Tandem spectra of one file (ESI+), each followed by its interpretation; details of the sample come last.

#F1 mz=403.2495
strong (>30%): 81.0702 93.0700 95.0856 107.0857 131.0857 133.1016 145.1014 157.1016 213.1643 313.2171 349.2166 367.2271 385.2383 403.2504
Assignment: Mass differences fit H2O to 385.2383, 2 H2O to 367.2271, 3 H2O to 349.2166. By mass alone: 157.1016 C12H13+, 145.1014 C11H13+, 133.1016 C10H13+, 131.0857 C10H11+, 107.0857 C8H11+, 95.0856 C7H11+, 93.0700 C7H9+, 81.0702 C6H9+. Observed at 177 s.

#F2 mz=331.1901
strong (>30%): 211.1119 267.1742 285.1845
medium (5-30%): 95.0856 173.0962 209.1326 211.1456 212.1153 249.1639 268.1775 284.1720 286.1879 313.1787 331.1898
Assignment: Mass differences fit CH2O2 to 285.1845, CH2O2 + H2O to 267.1742. [M+H]+ of C20H26O4; a weak lead is 15-Hydroxy-7-oxodehydroabietic acid, CC(C)(O)c1ccc2c(c1)C(=O)CC1C(C)(C(=O)O)CCCC21C or something close to it. Estimated probability 0.67. Observed at 206 s.
Structure candidates for C20H26O4 [M+H]+, most likely first: 15-Hydroxy-7-oxodehydroabietic acid, CC(C)(O)c1ccc2c(c1)C(=O)CC1C(C)(C(=O)O)CCCC21C 0.12; C=C(CO)c1ccc2c(c1)C(O)CC1C(C)(C(=O)O)CCCC21C 0.12; not listed 0.76

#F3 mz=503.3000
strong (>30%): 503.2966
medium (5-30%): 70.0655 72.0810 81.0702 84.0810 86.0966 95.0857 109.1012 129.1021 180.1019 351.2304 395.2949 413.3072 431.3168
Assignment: By mass alone: 109.1012 C8H13+, 95.0857 C7H11+, 86.0966 C5H12N+, 84.0810 C5H10N+, 81.0702 C6H9+, 72.0810 C4H10N+, 70.0655 C4H8N+. Possible markers: 86.0966 (leucine or isoleucine immonium), 84.0810 (lysine or pipecolate immonium), 70.0655 (proline immonium). Observed at 188 s.

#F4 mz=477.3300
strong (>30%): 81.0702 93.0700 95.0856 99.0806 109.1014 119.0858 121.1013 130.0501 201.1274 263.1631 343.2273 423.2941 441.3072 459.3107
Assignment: Mass differences fit 2 H2O to 441.3072. By mass alone: 130.0501 C5H8NO3+, 119.0858 C9H11+, 109.1014 C8H13+, 95.0856 C7H11+, 93.0700 C7H9+, 81.0702 C6H9+. Observed at 182 s.

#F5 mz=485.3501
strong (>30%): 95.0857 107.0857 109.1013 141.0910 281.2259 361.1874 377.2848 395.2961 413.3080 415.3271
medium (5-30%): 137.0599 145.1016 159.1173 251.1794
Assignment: By mass alone: 159.1173 C12H15+, 145.1016 C11H13+, 109.1013 C8H13+, 107.0857 C8H11+, 95.0857 C7H11+. Observed at 181 s.

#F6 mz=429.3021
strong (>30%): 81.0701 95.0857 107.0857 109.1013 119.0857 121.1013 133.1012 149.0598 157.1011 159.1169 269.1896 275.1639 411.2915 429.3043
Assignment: Mass differences fit H2O to 411.2915. By mass alone: 159.1169 C12H15+, 157.1011 C12H13+, 133.1012 C10H13+, 119.0857 C9H11+, 109.1013 C8H13+, 107.0857 C8H11+, 95.0857 C7H11+, 81.0701 C6H9+. Observed at 188 s.

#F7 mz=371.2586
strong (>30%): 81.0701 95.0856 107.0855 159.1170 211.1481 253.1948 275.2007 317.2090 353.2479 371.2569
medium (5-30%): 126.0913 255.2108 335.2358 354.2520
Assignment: Mass differences fit H2O to 353.2479. By mass alone: 159.1170 C12H15+, 107.0855 C8H11+, 95.0856 C7H11+, 81.0701 C6H9+. Observed at 192 s.

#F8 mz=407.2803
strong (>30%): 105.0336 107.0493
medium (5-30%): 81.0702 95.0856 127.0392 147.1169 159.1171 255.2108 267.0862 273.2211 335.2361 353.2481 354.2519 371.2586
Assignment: Mass differences fit 2 H2O to 371.2586, 3 H2O to 353.2481. Peaks explained: 107.0493 C7H7O+, 105.0336 C7H5O+. [M+H]+ of C24H38O5; a weak lead is CC(CCC(=O)O)C1CCC2C3C(=O)C(O)C4CC(O)CCC4(C)C3CCC12C or something close to it. Class: Steroids and steroid derivatives. Estimated probability 0.51. Observed at 184 s.

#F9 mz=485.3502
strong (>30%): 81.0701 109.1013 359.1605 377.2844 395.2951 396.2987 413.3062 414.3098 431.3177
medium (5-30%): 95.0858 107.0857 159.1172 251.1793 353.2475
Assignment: Mass differences fit 3 H2O to 431.3177. Best ion formula, uncertain: C27H49O7+. Estimated probability 0.59. Observed at 192 s.

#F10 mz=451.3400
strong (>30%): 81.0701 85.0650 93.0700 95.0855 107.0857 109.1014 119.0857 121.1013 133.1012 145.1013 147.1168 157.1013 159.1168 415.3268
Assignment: Best ion formula, uncertain: C27H47O5+. This scan alone may not settle the call. Estimated probability 0.77. Observed at 219 s.

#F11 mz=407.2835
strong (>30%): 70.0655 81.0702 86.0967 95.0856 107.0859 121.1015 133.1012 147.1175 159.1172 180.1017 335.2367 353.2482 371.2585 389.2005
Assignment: By mass alone: 159.1172 C12H15+, 147.1175 C11H15+, 133.1012 C10H13+, 107.0859 C8H11+, 95.0856 C7H11+, 86.0967 C5H12N+, 81.0702 C6H9+, 70.0655 C4H8N+. Possible markers: 86.0967 (leucine or isoleucine immonium), 70.0655 (proline immonium). Observed at 174 s.

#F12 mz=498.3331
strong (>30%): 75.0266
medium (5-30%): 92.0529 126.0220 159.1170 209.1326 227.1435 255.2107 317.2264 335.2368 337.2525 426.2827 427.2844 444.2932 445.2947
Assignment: By mass alone: 159.1170 C12H15+. Observed at 215 s.

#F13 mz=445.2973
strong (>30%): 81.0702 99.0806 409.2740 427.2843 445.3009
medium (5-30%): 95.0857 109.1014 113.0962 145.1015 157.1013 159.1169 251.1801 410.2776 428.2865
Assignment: By mass alone: 159.1169 C12H15+, 157.1013 C12H13+, 145.1015 C11H13+, 109.1014 C8H13+, 95.0857 C7H11+, 81.0702 C6H9+. Observed at 176 s.

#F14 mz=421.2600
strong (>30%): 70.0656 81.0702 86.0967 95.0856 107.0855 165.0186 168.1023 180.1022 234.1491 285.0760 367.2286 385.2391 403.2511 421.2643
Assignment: Mass differences fit H2O to 403.2511, 2 H2O to 385.2391, 3 H2O to 367.2286. By mass alone: 107.0855 C8H11+, 95.0856 C7H11+, 86.0967 C5H12N+, 81.0702 C6H9+, 70.0656 C4H8N+. Possible markers: 86.0967 (leucine or isoleucine immonium), 70.0656 (proline immonium). Observed at 180 s.

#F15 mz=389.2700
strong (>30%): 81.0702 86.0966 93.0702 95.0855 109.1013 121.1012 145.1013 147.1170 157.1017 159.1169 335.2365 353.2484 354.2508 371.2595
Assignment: Mass differences fit H2O to 371.2595, 2 H2O to 353.2484. By mass alone: 159.1169 C12H15+, 157.1017 C12H13+, 147.1170 C11H15+, 145.1013 C11H13+, 95.0855 C7H11+, 93.0702 C7H9+, 86.0966 C5H12N+, 81.0702 C6H9+. Possible markers: 86.0966 (leucine or isoleucine immonium). Observed at 174 s.

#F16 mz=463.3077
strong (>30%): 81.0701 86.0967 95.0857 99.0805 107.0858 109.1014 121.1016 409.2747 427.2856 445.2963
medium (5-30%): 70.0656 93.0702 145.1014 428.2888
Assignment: Mass differences fit H2O to 445.2963, 2 H2O to 427.2856, 3 H2O to 409.2747. By mass alone: 145.1014 C11H13+, 109.1014 C8H13+, 107.0858 C8H11+, 95.0857 C7H11+, 93.0702 C7H9+, 86.0967 C5H12N+, 81.0701 C6H9+, 70.0656 C4H8N+. Possible markers: 86.0967 (leucine or isoleucine immonium), 70.0656 (proline immonium). Ranked ion formulas (unconfirmed): C28H39N4O2+, score 0.44. Observed at 171 s.

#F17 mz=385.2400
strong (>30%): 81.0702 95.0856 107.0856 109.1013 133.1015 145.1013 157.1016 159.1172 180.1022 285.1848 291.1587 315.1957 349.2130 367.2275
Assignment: By mass alone: 159.1172 C12H15+, 157.1016 C12H13+, 145.1013 C11H13+, 133.1015 C10H13+, 109.1013 C8H13+, 107.0856 C8H11+, 95.0856 C7H11+, 81.0702 C6H9+. Observed at 189 s.

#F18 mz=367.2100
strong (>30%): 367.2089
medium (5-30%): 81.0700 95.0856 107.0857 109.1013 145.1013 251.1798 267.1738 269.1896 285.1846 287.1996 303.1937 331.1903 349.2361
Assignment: Mass differences fit 2 H2O to 331.1903, CH2O2 + H2O to 303.1937. Best ion formula, uncertain: C20H31O6+. This scan alone may not settle the call. Estimated probability 0.88. Observed at 199 s.

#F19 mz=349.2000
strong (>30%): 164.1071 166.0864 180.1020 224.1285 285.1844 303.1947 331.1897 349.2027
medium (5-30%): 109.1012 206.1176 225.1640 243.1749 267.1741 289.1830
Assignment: Mass differences fit H2O to 331.1897, CH2O2 to 303.1947, CH2O2 + H2O to 285.1844. Fragments: 331.1897 C20H27O4+, 285.1844 C19H25O2+. Best ion formula, uncertain: C20H29O5+. Some main peaks are unassigned, so the spectrum may be mixed. Observed at 201 s.

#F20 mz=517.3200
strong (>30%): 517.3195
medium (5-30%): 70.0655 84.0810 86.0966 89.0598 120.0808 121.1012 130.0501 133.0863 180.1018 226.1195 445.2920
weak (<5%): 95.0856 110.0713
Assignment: By mass alone: 130.0501 C5H8NO3+, 120.0808 C8H10N+, 95.0856 C7H11+, 89.0598 C4H9O2+, 86.0966 C5H12N+, 84.0810 C5H10N+, 70.0655 C4H8N+. Possible markers: 120.0808 (phenylalanine immonium), 89.0598 (polyethylene glycol unit), 86.0966 (leucine or isoleucine immonium). Observed at 181 s.

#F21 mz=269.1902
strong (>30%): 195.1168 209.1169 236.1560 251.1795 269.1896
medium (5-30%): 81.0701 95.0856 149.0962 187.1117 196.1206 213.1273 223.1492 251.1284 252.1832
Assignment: Mass differences fit H2O to 251.1795, C2H6O to 223.1492, C4H8 to 213.1273. Best ion formula, uncertain: C19H25O+. Estimated probability 0.54. Observed at 228 s.

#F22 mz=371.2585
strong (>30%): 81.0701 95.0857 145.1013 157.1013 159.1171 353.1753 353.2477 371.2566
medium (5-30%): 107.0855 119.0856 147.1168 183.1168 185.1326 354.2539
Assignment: Mass differences fit H2O to 353.2477. Assigned ions: 353.2477 C24H33O2+, 157.1013 C12H13+. Ion C24H35O3+, likely [M+H-2H2O]+ of C24H38O5; structure open. Class: Steroids and steroid derivatives. Estimated probability 0.77. Observed at 203 s.
Structure candidates for C24H38O5 [M+H-2H2O]+, most likely first: CC(CCC(=O)O)C1CCC2C3C(=CC(O)C12C)C1(C)CCC(O)CC1CC3O 0.12; CC(CCC(=O)O)C1CCC2C3C(=O)C(O)C4CC(O)CCC4(C)C3CCC12C 0.10; CC(CCC(=O)O)C1CCC2C3C(O)C=C4CC(O)CCC4(C)C3C(O)CC12C 0.03; not listed 0.75

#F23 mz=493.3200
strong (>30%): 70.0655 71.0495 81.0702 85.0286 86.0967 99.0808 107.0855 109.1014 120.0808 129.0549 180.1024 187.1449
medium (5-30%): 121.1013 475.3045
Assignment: By mass alone: 120.0808 C8H10N+, 109.1014 C8H13+, 107.0855 C8H11+, 86.0967 C5H12N+, 85.0286 C4H5O2+, 81.0702 C6H9+, 70.0655 C4H8N+. Possible markers: 120.0808 (phenylalanine immonium), 86.0967 (leucine or isoleucine immonium), 70.0655 (proline immonium). Observed at 175 s.

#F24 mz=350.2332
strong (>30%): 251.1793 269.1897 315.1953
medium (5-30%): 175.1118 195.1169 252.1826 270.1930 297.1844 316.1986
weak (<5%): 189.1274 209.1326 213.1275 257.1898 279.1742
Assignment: Mass differences fit H2O + NH3 to 315.1953. [M+NH4]+ of C20H28O4; a weak lead is CC(C)(O)c1ccc2c(c1)C(O)CC1C(C)(C(=O)O)CCCC21C or something close to it. Estimated probability 0.65. Observed at 228 s.
Structure candidates for C20H28O4 [M+NH4]+, most likely first: CC(C)(O)c1ccc2c(c1)C(O)CC1C(C)(C(=O)O)CCCC21C 0.28; CC(CO)c1ccc2c(c1)C(O)CC1C(C)(C(=O)O)CCCC21C 0.12; 1beta,7beta-Dihydroxydehydroabietic acid, CC(C)c1ccc2c(c1)C(O)CC1C(C)(C(=O)O)CCC(O)C21C 0.05; CC(C)(O)c1ccc2c(c1)CCC1C(C)(C(=O)O)CCC(O)C21C 0.03; CC(O)(CO)c1ccc2c(c1)CCC1C(C)(C(=O)O)CCCC21C 0.03; not listed 0.49

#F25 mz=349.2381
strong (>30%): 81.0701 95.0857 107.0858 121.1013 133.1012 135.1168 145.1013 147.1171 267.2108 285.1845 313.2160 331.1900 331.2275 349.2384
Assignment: Mass differences fit H2O to 331.2275, 2 H2O to 313.2160. By mass alone: 147.1171 C11H15+, 145.1013 C11H13+, 135.1168 C10H15+, 133.1012 C10H13+, 107.0858 C8H11+, 95.0857 C7H11+, 81.0701 C6H9+. Observed at 175 s.

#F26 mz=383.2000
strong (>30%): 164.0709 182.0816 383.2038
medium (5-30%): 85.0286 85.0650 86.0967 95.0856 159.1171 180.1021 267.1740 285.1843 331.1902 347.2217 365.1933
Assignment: By mass alone: 159.1171 C12H15+, 95.0856 C7H11+, 86.0967 C5H12N+, 85.0286 C4H5O2+. Ranked ion formulas (unconfirmed): C19H31N2O4S+, score 0.35. Observed at 173 s.

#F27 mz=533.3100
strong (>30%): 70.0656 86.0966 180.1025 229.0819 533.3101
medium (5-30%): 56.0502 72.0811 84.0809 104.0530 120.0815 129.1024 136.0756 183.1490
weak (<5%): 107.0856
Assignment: By mass alone: 120.0815 C8H10N+, 107.0856 C8H11+, 86.0966 C5H12N+, 84.0809 C5H10N+, 72.0811 C4H10N+, 70.0656 C4H8N+, 56.0502 C3H6N+. Possible markers: 120.0815 (phenylalanine immonium), 86.0966 (leucine or isoleucine immonium), 84.0809 (lysine or pipecolate immonium). Observed at 174 s.

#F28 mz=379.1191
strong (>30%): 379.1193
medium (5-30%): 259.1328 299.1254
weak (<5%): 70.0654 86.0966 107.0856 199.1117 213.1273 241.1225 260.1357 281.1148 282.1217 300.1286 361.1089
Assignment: Mass differences fit H2O to 361.1089. Peaks explained: 361.1089 C17H22NaO5S+, 299.1254 C16H20NaO4+, 107.0856 C8H11+. Best ion formula, uncertain: C17H24NaO6S+. Estimated probability 0.62. Observed at 176 s.

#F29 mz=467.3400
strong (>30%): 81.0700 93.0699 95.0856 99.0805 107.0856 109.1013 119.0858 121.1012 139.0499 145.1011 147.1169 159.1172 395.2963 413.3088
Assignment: Mass differences fit 3 H2O to 413.3088. Best ion formula, uncertain: C27H47O6+. This scan alone may not settle the call. Estimated probability 0.73. Observed at 201 s.

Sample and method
Species: Rattus norvegicus
MS platform: Q Exactive
Material: feces
Study: ONR RatStudy
